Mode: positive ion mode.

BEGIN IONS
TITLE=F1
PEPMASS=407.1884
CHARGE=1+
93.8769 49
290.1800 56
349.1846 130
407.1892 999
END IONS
Ion formula probably C16H32NaO10+. Observed at 2.5 min.

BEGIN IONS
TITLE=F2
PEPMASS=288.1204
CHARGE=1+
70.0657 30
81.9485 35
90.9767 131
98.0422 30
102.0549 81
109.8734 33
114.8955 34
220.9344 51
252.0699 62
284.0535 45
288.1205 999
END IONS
Ion formula probably C14H19NNaO4+. This ion alone may not settle the call. Observed at 2.5 min.

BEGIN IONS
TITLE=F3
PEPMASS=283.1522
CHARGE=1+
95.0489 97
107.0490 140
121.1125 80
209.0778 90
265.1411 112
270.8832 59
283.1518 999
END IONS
Ion formula probably C13H24NaO5+. This scan alone may not settle the call. Observed at 2.5 min.
Annotated peaks: m/z 95.0489 C6H7O+ | m/z 107.0490 C7H7O+ | m/z 209.0778 C9H14NaO4+ (C4H10O lost) | m/z 265.1411 C13H22NaO4+ (H2O lost) | m/z 283.1518 C13H24NaO5+ (precursor)

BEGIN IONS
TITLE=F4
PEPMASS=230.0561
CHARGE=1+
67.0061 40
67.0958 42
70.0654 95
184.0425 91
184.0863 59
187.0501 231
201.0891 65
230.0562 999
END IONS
Ion formula probably C11H8N3O3+. This scan alone may not settle the call. Observed at 2.6 min.

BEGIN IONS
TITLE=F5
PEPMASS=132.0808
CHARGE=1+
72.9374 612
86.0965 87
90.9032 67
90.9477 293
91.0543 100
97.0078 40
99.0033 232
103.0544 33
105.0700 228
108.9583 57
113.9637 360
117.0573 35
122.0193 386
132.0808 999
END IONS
Ion formula probably C9H10N+. Some main peaks are unassigned, so the spectrum may be mixed. Observed at 2.6 min.

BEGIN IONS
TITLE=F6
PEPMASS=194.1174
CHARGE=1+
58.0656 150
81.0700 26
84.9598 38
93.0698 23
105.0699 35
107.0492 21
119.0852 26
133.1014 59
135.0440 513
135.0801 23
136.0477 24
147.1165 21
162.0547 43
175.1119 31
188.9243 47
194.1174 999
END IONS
Tentatively (4-carboxyphenyl)methyl-trimethylazanium, C[N+](C)(C)Cc1ccc(C(=O)O)cc1 (C11H16NO2, [M]+). Observed at 2.6 min.
Annotated peaks: m/z 58.0656 C3H8N+ | m/z 81.0700 C6H9+ | m/z 93.0698 C7H9+ | m/z 105.0699 C8H9+ (C3H7NO2 lost) | m/z 107.0492 C7H7O+ (C4H9NO lost) | m/z 119.0852 C9H11+ (C2H5NO2 lost) | m/z 133.1014 C10H13+ (CH3NO2 lost) | m/z 135.0440 C8H7O2+ (C3H9N lost) | m/z 135.0801 C9H11O+ (C2H5NO lost) | m/z 194.1174 C11H16NO2+ (precursor)
Chance of each structure for C11H16NO2 [M]+: (4-carboxyphenyl)methyl-trimethylazanium, C[N+](C)(C)Cc1ccc(C(=O)O)cc1: 51% | (3-carboxyphenyl)methyl-trimethylazanium, C[N+](C)(C)Cc1cccc(C(=O)O)c1: 6% | not listed: 43%

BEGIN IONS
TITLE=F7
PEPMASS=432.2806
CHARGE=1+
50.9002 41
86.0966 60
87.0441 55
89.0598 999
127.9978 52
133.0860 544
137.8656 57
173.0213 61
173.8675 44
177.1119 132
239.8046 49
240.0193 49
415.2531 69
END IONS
[M+NH4]+ of C18H38O10, probably Nonaethylene glycol, OCCOCCOCCOCCOCCOCCOCCOCCOCCO. Likely class: Organooxygen compounds. Observed at 2.6 min.
Annotated peaks: m/z 87.0441 C4H7O2+ | m/z 89.0598 C4H9O2+ (piece *CCOCCO) | m/z 133.0860 C6H13O3+ (piece *CCOCCOCCO) | m/z 177.1119 C8H17O4+ (piece *CCOCCOCCOCCO) | m/z 415.2531 C18H39O10+ (NH3 lost)
Chance of each structure for C18H38O10 [M+NH4]+: Nonaethylene glycol, OCCOCCOCCOCCOCCOCCOCCOCCOCCO: 86% | not listed: 14%

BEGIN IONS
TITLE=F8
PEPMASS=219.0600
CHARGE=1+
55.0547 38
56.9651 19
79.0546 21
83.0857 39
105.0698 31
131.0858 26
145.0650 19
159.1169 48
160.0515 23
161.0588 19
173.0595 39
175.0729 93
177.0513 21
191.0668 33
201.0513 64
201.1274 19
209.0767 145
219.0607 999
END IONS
By mass alone: 131.0858 C10H11+, 105.0698 C8H9+, 79.0546 C6H7+. Formula: undetermined. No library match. Observed at 2.7 min.

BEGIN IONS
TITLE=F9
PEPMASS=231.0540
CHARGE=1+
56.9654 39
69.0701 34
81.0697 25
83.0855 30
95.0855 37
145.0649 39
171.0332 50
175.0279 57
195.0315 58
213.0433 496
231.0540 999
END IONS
Reads as metal adduct ion. Observed at 2.7 min.

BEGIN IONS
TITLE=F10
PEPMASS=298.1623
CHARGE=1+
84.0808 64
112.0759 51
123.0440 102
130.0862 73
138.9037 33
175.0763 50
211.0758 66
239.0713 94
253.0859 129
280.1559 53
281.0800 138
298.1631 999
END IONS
By mass alone: 130.0862 C6H12NO2+, 112.0759 C6H10NO+, 84.0808 C5H10N+. Formula: undetermined. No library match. Observed at 2.7 min.

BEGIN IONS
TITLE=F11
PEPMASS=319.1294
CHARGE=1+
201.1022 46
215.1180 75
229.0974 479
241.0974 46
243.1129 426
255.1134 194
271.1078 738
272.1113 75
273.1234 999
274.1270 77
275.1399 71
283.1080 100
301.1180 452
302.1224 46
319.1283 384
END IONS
Likely formula C16H18N2O5 ([M+H]+, ion C16H19N2O5+). Observed at 2.7 min.
Annotated peaks: m/z 201.1022 C12H13N2O+ | m/z 215.1180 C13H15N2O+ | m/z 229.0974 C13H13N2O2+ (C3H6O3 lost) | m/z 241.0974 C14H13N2O2+ (C2H6O3 lost) | m/z 243.1129 C14H15N2O2+ (C2H4O3 lost) | m/z 255.1134 C15H15N2O2+ (CH2O2 + H2O lost) | m/z 271.1078 C15H15N2O3+ (CH4O2 lost) | m/z 273.1234 C15H17N2O3+ (CH2O2 lost) | m/z 275.1399 C15H19N2O3+ (CO2 lost) | m/z 283.1080 C16H15N2O3+ (2 H2O lost) | m/z 301.1180 C16H17N2O4+ (H2O lost) | m/z 319.1283 C16H19N2O5+ (precursor)

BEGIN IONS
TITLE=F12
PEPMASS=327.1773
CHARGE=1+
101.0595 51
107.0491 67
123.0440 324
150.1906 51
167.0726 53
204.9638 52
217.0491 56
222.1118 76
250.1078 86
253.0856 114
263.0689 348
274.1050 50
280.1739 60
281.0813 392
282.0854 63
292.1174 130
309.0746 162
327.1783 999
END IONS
By mass alone: 123.0440 C7H7O2+, 107.0491 C7H7O+, 101.0595 C5H9O2+. Formula: undetermined. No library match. Observed at 2.8 min.

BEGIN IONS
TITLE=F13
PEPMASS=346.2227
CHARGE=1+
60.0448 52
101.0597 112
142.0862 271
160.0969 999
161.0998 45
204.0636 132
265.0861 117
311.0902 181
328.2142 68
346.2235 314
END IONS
Ion formula probably C17H32NO6+. This ion alone may not settle the call. Observed at 2.8 min.
Annotated peaks: m/z 60.0448 C2H6NO+ | m/z 101.0597 C5H9O2+ | m/z 142.0862 C7H12NO2+ | m/z 160.0969 C7H14NO3+ | m/z 346.2235 C17H32NO6+ (precursor)

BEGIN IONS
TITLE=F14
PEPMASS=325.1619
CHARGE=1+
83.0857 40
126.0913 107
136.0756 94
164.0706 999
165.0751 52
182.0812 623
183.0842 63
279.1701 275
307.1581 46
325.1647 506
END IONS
By mass alone: 136.0756 C8H10NO+, 126.0913 C7H12NO+. Formula: undetermined. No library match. Observed at 2.8 min.

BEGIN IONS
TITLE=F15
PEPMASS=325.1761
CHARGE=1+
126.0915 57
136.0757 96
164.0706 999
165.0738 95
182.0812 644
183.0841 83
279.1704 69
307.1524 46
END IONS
Ion formula probably C16H25N2O5+. This scan alone may not settle the call. Observed at 2.8 min.
Annotated peaks: m/z 126.0915 C7H12NO+ | m/z 136.0757 C8H10NO+ | m/z 164.0706 C9H10NO2+ | m/z 182.0812 C9H12NO3+ | m/z 279.1704 C15H23N2O3+ (CH2O2 lost)

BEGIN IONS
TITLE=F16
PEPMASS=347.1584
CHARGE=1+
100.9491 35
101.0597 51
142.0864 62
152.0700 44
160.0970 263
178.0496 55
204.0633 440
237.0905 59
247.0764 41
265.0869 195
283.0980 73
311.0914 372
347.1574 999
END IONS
By mass alone: 160.0970 C7H14NO3+, 142.0864 C7H12NO2+, 101.0597 C5H9O2+. Formula: undetermined. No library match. Observed at 2.8 min.

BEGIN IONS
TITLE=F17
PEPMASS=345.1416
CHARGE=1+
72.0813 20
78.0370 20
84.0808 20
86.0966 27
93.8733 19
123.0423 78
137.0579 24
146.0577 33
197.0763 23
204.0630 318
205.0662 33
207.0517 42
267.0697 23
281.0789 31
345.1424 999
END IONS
Ion formula probably C16H22N2NaO5+. Observed at 2.8 min.
Annotated peaks: m/z 72.0813 C4H10N+ | m/z 84.0808 C5H10N+ | m/z 86.0966 C5H12N+ | m/z 123.0423 C5H8NaO2+ | m/z 137.0579 C6H10NaO2+ | m/z 146.0577 C7H9NNaO+ | m/z 204.0630 C9H11NNaO3+ | m/z 207.0517 C10H9NO4+• | m/z 345.1424 C16H22N2NaO5+ (precursor)
Chance of each structure for C16H22N2O5 [M+Na]+: CC(=O)NC(C(=O)NC(Cc1ccc(O)cc1)C(=O)O)C(C)C (in silico): 10% | CCC(C)C(NC=O)C(=O)NC(Cc1ccc(O)cc1)C(=O)O (in silico): 3% | not listed: 87%

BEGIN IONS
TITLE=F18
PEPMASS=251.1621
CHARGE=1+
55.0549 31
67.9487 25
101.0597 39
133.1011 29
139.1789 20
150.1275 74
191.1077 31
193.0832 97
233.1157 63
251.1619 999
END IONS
Ion formula probably C13H24NaO3+. This scan alone may not settle the call. Observed at 2.9 min.

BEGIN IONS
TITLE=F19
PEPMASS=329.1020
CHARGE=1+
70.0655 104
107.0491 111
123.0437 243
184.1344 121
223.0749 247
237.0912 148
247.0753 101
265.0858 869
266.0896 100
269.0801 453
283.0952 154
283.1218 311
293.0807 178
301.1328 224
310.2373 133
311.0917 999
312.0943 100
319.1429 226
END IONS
Neutral losses: H2O to 311.0917, 2 H2O to 293.0807, C2H4O2 to 269.0801, CH2O2 + H2O to 265.0858. By mass alone: 123.0437 C7H7O2+, 107.0491 C7H7O+, 70.0655 C4H8N+. Formula: undetermined. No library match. Observed at 2.9 min.

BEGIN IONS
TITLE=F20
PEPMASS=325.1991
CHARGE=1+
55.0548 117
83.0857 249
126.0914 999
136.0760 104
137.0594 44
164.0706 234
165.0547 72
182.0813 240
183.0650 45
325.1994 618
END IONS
By mass alone: 136.0760 C8H10NO+, 126.0914 C7H12NO+, 83.0857 C6H11+, 55.0548 C4H7+. Formula: undetermined. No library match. Observed at 2.9 min.

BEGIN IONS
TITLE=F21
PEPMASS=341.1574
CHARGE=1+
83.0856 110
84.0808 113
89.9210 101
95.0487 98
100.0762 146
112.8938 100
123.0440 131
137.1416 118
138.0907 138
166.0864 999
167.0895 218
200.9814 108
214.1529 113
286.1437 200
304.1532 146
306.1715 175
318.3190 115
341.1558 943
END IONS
By mass alone: 166.0864 C9H12NO2+, 123.0440 C7H7O2+, 100.0762 C5H10NO+, 95.0487 C6H7O+, 84.0808 C5H10N+, 83.0856 C6H11+. Formula: undetermined. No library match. Observed at 2.9 min.

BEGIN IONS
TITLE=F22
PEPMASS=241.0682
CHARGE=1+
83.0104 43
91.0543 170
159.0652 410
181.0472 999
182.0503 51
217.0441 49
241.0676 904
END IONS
[M+Na]+ of C9H14O6, probably triacetin, CC(=O)OCC(COC(C)=O)OC(C)=O. Likely class: Glycerolipids. Observed at 2.9 min.
Annotated peaks: m/z 83.0104 C2H4NaO2+ | m/z 91.0543 C7H7+ | m/z 159.0652 C7H11O4+ (C2H3NaO2 lost) | m/z 181.0472 C7H10NaO4+ (C2H4O2 lost) | m/z 241.0676 C9H14NaO6+ (precursor)
Chance of each structure for C9H14O6 [M+Na]+: triacetin, CC(=O)OCC(COC(C)=O)OC(C)=O: 87% | not listed: 13%

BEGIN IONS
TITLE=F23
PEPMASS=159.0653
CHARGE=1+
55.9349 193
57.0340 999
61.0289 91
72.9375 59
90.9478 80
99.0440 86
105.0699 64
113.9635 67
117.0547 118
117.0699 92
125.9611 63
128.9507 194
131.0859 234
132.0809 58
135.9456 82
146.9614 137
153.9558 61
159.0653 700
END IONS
Ion formula probably C7H11O4+. Possibly formed in the source. Observed at 2.9 min.
Annotated peaks: m/z 57.0340 C3H5O+ | m/z 61.0289 C2H5O2+ (C5H6O2 lost) | m/z 99.0440 C5H7O2+ (C2H4O2 lost) | m/z 117.0547 C5H9O3+ (C2H2O lost) | m/z 159.0653 C7H11O4+ (precursor)

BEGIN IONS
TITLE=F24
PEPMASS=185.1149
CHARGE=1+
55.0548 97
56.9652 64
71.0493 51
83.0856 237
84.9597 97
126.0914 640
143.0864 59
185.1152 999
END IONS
Ion formula probably C8H18NaO3+. This ion alone may not settle the call. Observed at 2.9 min.

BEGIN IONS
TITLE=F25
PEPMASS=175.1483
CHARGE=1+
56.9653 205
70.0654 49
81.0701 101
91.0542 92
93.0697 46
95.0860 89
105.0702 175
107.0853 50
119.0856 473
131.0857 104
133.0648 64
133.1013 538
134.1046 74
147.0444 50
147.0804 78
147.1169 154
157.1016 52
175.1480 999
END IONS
Composition C13H19+; not identified further. This scan alone may not settle the call. Observed at 3.0 min.
Annotated peaks: m/z 81.0701 C6H9+ (C7H10 lost) | m/z 91.0542 C7H7+ (C6H12 lost) | m/z 93.0697 C7H9+ (C6H10 lost) | m/z 95.0860 C7H11+ (C6H8 lost) | m/z 105.0702 C8H9+ (C5H10 lost) | m/z 107.0853 C8H11+ (C5H8 lost) | m/z 119.0856 C9H11+ (C4H8 lost) | m/z 131.0857 C10H11+ (C3H8 lost) | m/z 133.1013 C10H13+ (C3H6 lost) | m/z 147.1169 C11H15+ (C2H4 lost) | m/z 175.1480 C13H19+ (precursor)
Chance of each structure for C13H20O [M+H-H2O]+: 2,5,5-trimethyl-1,3,6,7-tetrahydronaphthalen-2-ol, CC1(O)CC=C2C(=CCCC2(C)C)C1: 11% | CC1=CC2=CC(O)CC(C)(C)C2CC1 (in silico): 3% | not listed: 86%

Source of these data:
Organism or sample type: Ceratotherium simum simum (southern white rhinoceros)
MS platform: Q Exactive
Preparation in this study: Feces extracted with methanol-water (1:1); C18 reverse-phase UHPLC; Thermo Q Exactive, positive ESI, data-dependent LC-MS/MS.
Sex: female
Method: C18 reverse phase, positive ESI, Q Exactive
Extract: methanol-water (1:1)
Material: feces
Latitude and longitude as deposited: 32.88 N, 117.23 W
Health: healthy
Setting: zoo
Dataset: SD Zoo - Rhino fecal samples 2019
